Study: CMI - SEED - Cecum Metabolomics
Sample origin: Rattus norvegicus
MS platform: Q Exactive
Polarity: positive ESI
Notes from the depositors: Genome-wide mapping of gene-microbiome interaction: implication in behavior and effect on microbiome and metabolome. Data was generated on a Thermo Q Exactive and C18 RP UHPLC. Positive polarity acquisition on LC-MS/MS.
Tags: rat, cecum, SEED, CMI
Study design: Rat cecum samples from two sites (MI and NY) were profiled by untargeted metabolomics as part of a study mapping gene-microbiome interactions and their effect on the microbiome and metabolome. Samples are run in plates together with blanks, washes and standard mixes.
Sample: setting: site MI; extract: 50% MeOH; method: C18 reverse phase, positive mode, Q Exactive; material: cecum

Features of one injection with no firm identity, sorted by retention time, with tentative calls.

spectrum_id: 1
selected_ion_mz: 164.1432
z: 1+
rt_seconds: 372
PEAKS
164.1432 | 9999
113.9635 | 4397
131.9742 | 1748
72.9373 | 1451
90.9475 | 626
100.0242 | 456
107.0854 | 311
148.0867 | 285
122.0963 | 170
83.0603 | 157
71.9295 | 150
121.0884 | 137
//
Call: Likely inorganic or metal-containing ion.

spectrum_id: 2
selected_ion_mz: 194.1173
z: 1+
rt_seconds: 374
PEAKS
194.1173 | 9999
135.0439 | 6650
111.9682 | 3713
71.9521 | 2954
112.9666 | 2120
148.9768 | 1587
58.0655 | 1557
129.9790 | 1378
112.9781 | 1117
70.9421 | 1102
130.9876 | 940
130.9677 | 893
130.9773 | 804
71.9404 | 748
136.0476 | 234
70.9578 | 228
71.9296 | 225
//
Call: Likely formula C11H16NO2 ([M]+, ion C11H16NO2+).

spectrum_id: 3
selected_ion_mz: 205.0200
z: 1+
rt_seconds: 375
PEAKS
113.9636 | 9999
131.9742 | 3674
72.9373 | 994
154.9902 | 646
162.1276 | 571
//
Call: Likely inorganic or metal-containing ion.

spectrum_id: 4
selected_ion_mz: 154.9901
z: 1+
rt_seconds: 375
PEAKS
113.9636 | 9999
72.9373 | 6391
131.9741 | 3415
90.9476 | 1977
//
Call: Likely inorganic or metal-containing ion.

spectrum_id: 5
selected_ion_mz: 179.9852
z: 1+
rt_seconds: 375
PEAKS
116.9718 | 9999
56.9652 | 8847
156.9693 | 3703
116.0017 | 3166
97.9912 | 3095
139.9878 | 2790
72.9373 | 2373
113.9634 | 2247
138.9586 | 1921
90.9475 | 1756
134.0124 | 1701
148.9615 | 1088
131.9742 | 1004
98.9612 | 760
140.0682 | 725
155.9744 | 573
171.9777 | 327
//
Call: Likely inorganic or metal-containing ion.

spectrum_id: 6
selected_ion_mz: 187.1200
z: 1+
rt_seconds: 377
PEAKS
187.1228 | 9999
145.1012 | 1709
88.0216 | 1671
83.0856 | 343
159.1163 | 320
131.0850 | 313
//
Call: Likely formula C12H14N2 ([M+H]+, ion C12H15N2+).
Peak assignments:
- m/z 83.0856 C6H11+
- m/z 131.0850 C10H11+ (C2H4N2 lost)
- m/z 145.1012 C11H13+ (CH2N2 lost)
- m/z 187.1228 C12H15N2+ (precursor)

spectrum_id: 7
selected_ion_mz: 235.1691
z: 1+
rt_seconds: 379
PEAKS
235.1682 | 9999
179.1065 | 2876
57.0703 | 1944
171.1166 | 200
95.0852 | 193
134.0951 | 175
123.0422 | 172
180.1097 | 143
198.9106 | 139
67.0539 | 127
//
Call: Likely 3,5-Ditert-butyl-4-hydroxybenzaldehyde, CC(C)(C)c1cc(C=O)cc(C(C)(C)C)c1O (C15H22O2, [M+H]+).
Peak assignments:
- m/z 57.0703 C4H9+ from *C(C)(C)C
- m/z 67.0539 C5H7+
- m/z 95.0852 C7H11+
- m/z 171.1166 C13H15+ (C2H8O2 lost)
- m/z 179.1065 C11H15O2+ from *c1cc(C=O)cc(C(C)(C)C)c1O
- m/z 235.1682 C15H23O2+ (precursor)
Possible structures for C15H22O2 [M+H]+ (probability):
- 3,5-Ditert-butyl-4-hydroxybenzaldehyde, CC(C)(C)c1cc(C=O)cc(C(C)(C)C)c1O: 88%
- 3,5-Di-tert-butylsalicylaldehyde, CC(C)(C)c1cc(C=O)c(O)c(C(C)(C)C)c1: 6%
- none of these: 6%

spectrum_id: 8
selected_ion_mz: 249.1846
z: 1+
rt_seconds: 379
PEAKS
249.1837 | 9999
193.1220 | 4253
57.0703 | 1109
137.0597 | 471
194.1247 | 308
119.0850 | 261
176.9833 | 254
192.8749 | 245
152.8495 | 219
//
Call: Likely 3',5'-Bis(tert-butyl)-4'-hydroxyacetophenone, CC(=O)c1cc(C(C)(C)C)c(O)c(C(C)(C)C)c1 (C16H24O2, [M+H]+).
Peak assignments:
- m/z 57.0703 C4H9+ from *C(C)(C)C
- m/z 119.0850 C9H11+
- m/z 137.0597 C8H9O2+
- m/z 193.1220 C12H17O2+ from *c1cc(C(C)=O)cc(C(C)(C)C)c1O
- m/z 249.1837 C16H25O2+ (precursor)
Possible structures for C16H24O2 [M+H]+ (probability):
- 3',5'-Bis(tert-butyl)-4'-hydroxyacetophenone, CC(=O)c1cc(C(C)(C)C)c(O)c(C(C)(C)C)c1: 75%
- 1-(3,5-ditert-butyl-2-hydroxyphenyl)ethanone, CC(=O)c1cc(C(C)(C)C)cc(C(C)(C)C)c1O: 3%
- 7-tert-butyl-2,2,8-trimethyl-3,4-dihydrochromen-6-ol, Cc1c2c(cc(O)c1C(C)(C)C)CCC(C)(C)O2: 3%
- none of these: 19%

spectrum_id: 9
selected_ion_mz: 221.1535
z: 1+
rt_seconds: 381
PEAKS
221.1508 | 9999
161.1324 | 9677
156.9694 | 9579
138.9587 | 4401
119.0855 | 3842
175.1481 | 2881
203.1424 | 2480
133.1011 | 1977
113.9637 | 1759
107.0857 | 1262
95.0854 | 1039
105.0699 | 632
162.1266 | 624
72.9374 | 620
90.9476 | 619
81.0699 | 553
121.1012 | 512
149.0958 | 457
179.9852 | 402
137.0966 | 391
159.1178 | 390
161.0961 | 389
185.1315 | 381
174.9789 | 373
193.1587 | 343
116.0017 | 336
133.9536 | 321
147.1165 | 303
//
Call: Precursor loses H2O to 203.1424, CH2O2 to 175.1481, C2H4O2 to 161.1324. Small ions: 161.1324 C12H17+, 133.1011 C10H13+, 121.1012 C9H13+, 119.0855 C9H11+, 107.0857 C8H11+, 105.0699 C8H9+, 95.0854 C7H11+, 81.0699 C6H9+. Formula: undetermined. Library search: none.

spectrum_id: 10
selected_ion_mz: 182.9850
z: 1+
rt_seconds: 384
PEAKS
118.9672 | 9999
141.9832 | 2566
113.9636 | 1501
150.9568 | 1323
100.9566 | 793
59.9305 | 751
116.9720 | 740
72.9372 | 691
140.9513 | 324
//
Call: Likely inorganic or metal-containing ion.

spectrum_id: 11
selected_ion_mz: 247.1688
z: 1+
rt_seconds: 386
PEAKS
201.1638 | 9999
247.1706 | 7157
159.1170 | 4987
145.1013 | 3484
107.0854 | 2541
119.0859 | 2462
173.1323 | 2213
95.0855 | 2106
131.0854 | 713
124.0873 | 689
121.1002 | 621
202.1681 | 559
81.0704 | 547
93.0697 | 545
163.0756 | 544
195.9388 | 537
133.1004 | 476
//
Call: Precursor loses CH2O2 to 201.1638. Ranked ion formulas (unconfirmed): C16H23O2+, score 0.94. Under C16H23O2+: assigned ions: 201.1638 C15H21+, 173.1323 C13H17+, 163.0756 C10H11O2+, 159.1170 C12H15+, 145.1013 C11H13+, 133.1004 C10H13+, 131.0854 C10H11+, 121.1002 C9H13+, 119.0859 C9H11+, 107.0854 C8H11+, 95.0855 C7H11+, 93.0697 C7H9+, 81.0704 C6H9+. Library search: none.

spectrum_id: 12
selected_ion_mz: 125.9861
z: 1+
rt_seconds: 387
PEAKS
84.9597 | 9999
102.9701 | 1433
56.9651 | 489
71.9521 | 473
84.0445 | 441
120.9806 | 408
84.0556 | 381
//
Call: Probably not a sample metabolite as such: calcium adduct ion, CaC3H4NO2+.

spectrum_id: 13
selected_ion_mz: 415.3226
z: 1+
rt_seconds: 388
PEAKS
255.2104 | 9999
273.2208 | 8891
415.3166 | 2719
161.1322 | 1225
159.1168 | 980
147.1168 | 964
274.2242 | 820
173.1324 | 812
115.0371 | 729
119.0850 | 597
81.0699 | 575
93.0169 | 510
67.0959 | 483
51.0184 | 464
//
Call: Small ions: 173.1324 C13H17+, 161.1322 C12H17+, 159.1168 C12H15+, 147.1168 C11H15+, 119.0850 C9H11+, 81.0699 C6H9+. Formula: undetermined. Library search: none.

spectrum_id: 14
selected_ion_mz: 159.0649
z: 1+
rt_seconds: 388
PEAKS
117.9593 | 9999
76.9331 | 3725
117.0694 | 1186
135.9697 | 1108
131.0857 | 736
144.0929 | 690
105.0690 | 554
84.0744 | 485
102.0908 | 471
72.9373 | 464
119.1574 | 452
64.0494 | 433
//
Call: Likely inorganic or metal-containing ion. A better scan would help confirm this.

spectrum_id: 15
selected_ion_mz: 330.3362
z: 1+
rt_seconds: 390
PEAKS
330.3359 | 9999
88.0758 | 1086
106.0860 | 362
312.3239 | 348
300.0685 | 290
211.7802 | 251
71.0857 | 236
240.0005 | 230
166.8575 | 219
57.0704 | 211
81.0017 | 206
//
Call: Ion formula C20H44NO2+; adduct and structure open.
Peak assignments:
- m/z 57.0704 C4H9+
- m/z 71.0857 C5H11+
- m/z 88.0758 C4H10NO+
- m/z 106.0860 C4H12NO2+
- m/z 330.3359 C20H44NO2+ (precursor)
Possible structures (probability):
- eicosanoate, CCCCCCCCCCCCCCCCCCCC(=O)O as [M+NH4]+: 30%
- 2-[hexadecyl(2-hydroxyethyl)amino]ethanol, CCCCCCCCCCCCCCCCN(CCO)CCO as [M+H]+: 17%
- Methyl nonadecanoate, CCCCCCCCCCCCCCCCCCC(=O)OC as [M+NH4]+: 3%
- none of these: 50%

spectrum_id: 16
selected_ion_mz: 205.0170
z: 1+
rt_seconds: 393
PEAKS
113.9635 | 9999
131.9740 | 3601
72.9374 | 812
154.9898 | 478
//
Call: Likely inorganic or metal-containing ion.

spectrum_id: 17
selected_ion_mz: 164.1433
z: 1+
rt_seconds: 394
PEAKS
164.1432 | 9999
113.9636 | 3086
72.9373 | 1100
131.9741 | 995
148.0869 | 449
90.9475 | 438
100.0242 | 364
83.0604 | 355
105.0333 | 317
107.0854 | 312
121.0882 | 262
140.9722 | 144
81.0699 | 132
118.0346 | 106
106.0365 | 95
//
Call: Likely inorganic or metal-containing ion. A better scan would help confirm this.

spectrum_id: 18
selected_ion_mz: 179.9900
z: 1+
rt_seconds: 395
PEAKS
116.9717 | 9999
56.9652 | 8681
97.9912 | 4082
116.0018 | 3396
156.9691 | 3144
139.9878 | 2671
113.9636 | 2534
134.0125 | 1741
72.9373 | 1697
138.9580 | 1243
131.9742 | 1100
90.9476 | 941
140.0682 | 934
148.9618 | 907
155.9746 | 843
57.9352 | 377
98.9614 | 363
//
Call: Likely inorganic or metal-containing ion.

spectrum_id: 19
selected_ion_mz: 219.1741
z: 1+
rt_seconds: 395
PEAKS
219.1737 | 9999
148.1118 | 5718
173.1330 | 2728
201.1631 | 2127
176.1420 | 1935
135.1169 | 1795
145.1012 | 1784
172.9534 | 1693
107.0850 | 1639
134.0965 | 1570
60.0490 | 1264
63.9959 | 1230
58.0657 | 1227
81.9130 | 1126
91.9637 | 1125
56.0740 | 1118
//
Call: Best ion formula, uncertain: C15H23O+.
